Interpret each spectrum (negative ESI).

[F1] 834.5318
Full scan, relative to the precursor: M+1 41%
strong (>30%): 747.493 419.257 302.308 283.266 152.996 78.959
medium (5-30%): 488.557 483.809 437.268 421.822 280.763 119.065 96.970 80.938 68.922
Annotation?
Ion formula C46H77NO10P-; adduct and structure open. Retention time: 922 s. Collision energy 40.

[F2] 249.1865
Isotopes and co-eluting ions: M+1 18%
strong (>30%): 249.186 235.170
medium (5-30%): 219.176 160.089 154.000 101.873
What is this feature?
Ion formula C16H25O2-; adduct and structure open. Retention time: 924 s. Collision energy 40.

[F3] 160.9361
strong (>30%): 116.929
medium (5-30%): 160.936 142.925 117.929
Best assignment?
Reads as inorganic or metal-containing ion. Estimated probability 0.80. Retention time: 924 s. Collision energy 40.

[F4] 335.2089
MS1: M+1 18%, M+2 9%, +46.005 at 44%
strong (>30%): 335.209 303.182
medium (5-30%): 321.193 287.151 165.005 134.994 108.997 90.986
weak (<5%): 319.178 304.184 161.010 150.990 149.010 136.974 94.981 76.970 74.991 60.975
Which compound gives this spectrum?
Neutral losses: CH4O to 303.182. Formula candidates: C16H31O7- (score 0.86, explains 59%). If right, neutral C16H32O7, [M-H]-. Under C16H31O7-: fragment formulas: 321.193 C15H29O7-, 319.178 C15H27O7-, 303.182 C15H27O6-, 287.151 C14H23O6-, 165.005 C4H5O7-, 149.010 C4H5O6-, 136.974 C2HO7-, 134.994 C3H3O6-. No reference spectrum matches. Retention time: 924 s. Collision energy 40.

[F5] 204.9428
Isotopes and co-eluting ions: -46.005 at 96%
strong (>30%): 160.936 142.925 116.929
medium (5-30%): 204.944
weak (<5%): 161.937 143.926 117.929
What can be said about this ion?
Reads as inorganic or metal-containing ion. Estimated probability 0.80. Retention time: 925 s. Collision energy 40.

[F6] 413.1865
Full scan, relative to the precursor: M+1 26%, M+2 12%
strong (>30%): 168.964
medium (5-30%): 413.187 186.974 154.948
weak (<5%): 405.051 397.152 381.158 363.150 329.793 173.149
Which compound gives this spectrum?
Formula candidates: C17H33O9S- (score 0.11, explains 37%). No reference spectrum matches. Retention time: 925 s. Collision energy 40.

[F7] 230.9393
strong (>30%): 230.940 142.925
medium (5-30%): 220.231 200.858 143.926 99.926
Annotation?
Reads as inorganic or metal-containing ion. Estimated probability 0.80. The spectrum may be mixed. Retention time: 925 s. Collision energy 40.

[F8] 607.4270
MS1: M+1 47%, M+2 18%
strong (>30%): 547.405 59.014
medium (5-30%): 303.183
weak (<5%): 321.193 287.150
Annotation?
Neutral losses: C2H4O2 to 547.405. Formula candidates: C32H63O8S- (score 0.20, explains 96%). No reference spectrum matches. Retention time: 925 s. Collision energy 40.

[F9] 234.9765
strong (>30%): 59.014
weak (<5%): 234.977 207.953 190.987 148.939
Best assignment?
Formula candidates: C6H4ClN2O6- (score 0.11, explains 71%). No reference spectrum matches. Retention time: 926 s. Collision energy 40.

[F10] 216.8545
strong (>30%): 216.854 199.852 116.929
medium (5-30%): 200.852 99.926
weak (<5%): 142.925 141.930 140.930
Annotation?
Reads as inorganic or metal-containing ion. Estimated probability 0.80. Retention time: 926 s. Collision energy 40.

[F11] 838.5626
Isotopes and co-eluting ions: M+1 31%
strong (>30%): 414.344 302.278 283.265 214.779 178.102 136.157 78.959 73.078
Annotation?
Probably PE 40:5, C45H80NO8P, as [M+HCOO]-. Retention time: 927 s. Collision energy 40.

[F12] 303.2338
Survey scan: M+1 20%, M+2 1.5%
strong (>30%): 303.234 [C20H31O2- precursor]
medium (5-30%): 259.245 [C19H31- (CO2 lost)] 59.014 [C2H3O2-]
What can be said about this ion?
Probably FA 20:4, C20H32O2, as [M-H]-. Estimated probability 0.81. Retention time: 927 s. Collision energy 40.

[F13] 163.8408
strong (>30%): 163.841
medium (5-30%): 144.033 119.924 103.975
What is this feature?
Reads as inorganic or metal-containing ion. A better scan would help confirm this. Estimated probability 0.78. Retention time: 927 s. Collision energy 40.

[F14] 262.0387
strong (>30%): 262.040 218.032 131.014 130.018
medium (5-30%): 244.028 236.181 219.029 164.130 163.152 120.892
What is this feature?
Reads as metal adduct ion. Estimated probability 0.60. Retention time: 929 s. Collision energy 40.

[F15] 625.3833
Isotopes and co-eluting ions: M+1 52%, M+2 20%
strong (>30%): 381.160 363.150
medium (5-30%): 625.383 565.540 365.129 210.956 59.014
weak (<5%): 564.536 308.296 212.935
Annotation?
Formula candidates: C31H61O8S2- (score 0.86, explains 75%). If right, neutral C31H62O8S2, [M-H]-. Under C31H61O8S2-: fragment formulas: 381.160 C16H29O8S-, 365.129 C15H25O8S-, 363.150 C16H27O7S-, 210.956 C4H3O8S-, 59.014 C2H3O2-. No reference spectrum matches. Retention time: 929 s. Collision energy 40.

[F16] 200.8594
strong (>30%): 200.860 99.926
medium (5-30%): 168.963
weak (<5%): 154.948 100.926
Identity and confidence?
Reads as inorganic or metal-containing ion. Estimated probability 0.80. Retention time: 929 s. Collision energy 40.

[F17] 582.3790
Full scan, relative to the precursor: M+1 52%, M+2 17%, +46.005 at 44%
strong (>30%): 508.342 [C25H51NO7P- (C3H6O2 lost)] 283.264
medium (5-30%): 457.485 379.283 302.287 [C21H36N-] 78.959 [O3P-] 65.046 59.014 [C2H3O2-]
Identity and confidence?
Tentatively the lipid LPC 18:0 (C26H54NO7P, [M+CH3COO]-). Estimated probability 0.64. Retention time: 930 s. Collision energy 40.

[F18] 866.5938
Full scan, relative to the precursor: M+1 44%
strong (>30%): 303.232 302.317 302.276 255.233 [C16H31O2-] 241.091 [C18H11N-•]
medium (5-30%): 430.877
Best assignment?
Tentatively the lipid PE 42:5 (C47H84NO8P, [M+HCOO]-). Estimated probability 0.56. Retention time: 931 s. Collision energy 40.

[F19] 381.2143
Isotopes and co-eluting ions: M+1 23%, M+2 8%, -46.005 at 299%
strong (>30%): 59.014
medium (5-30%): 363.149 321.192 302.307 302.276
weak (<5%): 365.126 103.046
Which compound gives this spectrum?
Formula candidates: C17H33O9- (score 0.22, explains 36%). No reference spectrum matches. Retention time: 932 s. Collision energy 40.

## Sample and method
Organism: Mus musculus
Acquired on: Thermo Q Exactive HF hybrid Orbitrap
Material: anterior cingulate cortex
Genotype: Shank3b knockout
This injection: sample source: Anterior Cingulate Cortex; chromatography: Reversed phase; Thermo Hypersil GOLD aQ (100 x 2.1mm,1.9um)
Title: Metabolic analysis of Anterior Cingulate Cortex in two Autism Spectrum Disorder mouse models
